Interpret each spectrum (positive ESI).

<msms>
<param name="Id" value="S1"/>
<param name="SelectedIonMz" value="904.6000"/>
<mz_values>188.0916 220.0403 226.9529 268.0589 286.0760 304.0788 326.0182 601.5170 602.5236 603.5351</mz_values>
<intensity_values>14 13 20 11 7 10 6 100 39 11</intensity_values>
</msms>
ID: Best ion formula, uncertain: C51H87NO10P+. The call may need more than this one scan. tR 8.8 min.
Peaks:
- 188.0916 C8H14NO4+
- 601.5170 C39H69O4+
- 603.5351 C39H71O4+

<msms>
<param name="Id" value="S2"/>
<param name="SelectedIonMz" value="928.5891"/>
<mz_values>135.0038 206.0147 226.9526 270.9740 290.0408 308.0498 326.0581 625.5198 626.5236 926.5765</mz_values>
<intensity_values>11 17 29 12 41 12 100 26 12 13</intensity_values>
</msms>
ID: Best ion formula, uncertain: C49H87NO13P+. tR 8.8 min.
Peaks:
- 290.0408 C10H13NO7P+

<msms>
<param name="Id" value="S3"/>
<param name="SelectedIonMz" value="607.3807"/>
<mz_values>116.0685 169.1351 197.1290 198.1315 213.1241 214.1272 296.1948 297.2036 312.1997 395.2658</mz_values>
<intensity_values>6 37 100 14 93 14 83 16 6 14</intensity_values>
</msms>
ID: [M+H]+ of C30H50N6O7; a weak lead is CC(C)C(NC(=O)C1CCCN1)C(=O)NC(C(=O)NC(C(=O)N1CCCC1C(=O)N1CCCC1C(=O)O)C(C)C)C(C)C or something close to it. Likely class: Polypeptides. tR 3.0 min.
Peaks:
- 197.1290 C10H17N2O2+
- 213.1241 C10H17N2O3+
- 312.1997 C13H30NO7+
Candidates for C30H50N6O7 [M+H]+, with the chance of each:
- CC(C)C(NC(=O)C1CCCN1)C(=O)NC(C(=O)NC(C(=O)N1CCCC1C(=O)N1CCCC1C(=O)O)C(C)C)C(C)C 0.63
- CC(C)C(N)C(=O)N1CCCC1C(=O)NC(C(=O)NC(C(=O)N1CCCC1C(=O)N1CCCC1C(=O)O)C(C)C)C(C)C (in silico) 0.04
- none of these 0.33

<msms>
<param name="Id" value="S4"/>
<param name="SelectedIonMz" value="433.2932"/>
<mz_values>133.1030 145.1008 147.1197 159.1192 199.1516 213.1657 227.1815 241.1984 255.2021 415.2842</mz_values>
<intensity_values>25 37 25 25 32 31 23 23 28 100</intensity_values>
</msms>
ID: Composition C26H41O5+; not identified further. Much of the strong signal is not assigned to this ion. tR 4.5 min.

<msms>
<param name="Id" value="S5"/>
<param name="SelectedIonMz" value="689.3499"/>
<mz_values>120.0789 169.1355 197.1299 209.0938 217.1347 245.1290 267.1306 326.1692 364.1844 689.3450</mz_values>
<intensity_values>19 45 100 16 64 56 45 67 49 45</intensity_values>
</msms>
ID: Composition C33H49N6O10+; not identified further. tR 3.0 min.
Peaks:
- 217.1347 C13H17N2O+
- 245.1290 C14H17N2O2+
- 267.1306 C8H19N4O6+
- 689.3450 precursor

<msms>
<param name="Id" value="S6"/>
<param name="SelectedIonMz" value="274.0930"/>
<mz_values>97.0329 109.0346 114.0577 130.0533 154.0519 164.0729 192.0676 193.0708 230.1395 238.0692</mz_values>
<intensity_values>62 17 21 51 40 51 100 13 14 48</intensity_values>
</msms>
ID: Best ion formula, uncertain: C11H16NO7+. This scan alone may not settle the call. Much of the strong signal is not assigned to this ion. tR 0.3 min.

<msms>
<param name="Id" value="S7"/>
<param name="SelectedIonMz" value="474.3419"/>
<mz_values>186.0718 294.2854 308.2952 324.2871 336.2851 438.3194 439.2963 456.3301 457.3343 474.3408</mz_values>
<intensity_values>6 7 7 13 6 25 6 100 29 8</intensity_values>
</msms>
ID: Neutral losses: H2O to 456.3301, 2 H2O to 438.3194. tR 5.1 min.

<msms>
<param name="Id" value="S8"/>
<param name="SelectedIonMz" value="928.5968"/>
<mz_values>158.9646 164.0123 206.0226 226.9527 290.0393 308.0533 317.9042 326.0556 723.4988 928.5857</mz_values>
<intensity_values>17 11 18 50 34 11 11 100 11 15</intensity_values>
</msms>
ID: Best ion formula, uncertain: C51H88NNaO10P+. Another ion of the same compound would help confirm this. tR 12.2 min.
Peaks:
- 290.0393 C8H14NNaO7P+

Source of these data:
Source given for the study: animalia
Instrument: maXis
Preparation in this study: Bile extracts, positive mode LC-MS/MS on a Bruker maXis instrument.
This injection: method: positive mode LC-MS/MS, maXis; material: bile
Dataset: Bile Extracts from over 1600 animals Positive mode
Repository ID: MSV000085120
